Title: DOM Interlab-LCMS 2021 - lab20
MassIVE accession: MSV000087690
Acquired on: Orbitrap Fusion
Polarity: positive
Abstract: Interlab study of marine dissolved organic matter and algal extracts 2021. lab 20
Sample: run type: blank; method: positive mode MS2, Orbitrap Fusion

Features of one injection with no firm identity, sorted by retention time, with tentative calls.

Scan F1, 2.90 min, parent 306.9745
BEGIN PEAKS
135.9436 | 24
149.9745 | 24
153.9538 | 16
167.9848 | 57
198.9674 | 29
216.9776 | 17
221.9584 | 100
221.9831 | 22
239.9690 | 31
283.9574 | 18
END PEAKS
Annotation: Likely inorganic or metal-containing ion. Confidence 0.65.

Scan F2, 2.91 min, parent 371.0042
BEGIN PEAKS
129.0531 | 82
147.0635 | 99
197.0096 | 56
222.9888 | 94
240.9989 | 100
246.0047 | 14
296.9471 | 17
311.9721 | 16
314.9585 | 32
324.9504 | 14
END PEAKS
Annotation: By mass alone: 147.0635 C6H11O4+, 129.0531 C6H9O3+. No confident formula. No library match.

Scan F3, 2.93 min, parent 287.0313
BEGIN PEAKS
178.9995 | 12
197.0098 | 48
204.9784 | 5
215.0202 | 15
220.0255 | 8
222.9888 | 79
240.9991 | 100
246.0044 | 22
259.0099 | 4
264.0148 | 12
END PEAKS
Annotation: Likely metal adduct ion. Confidence 0.58.
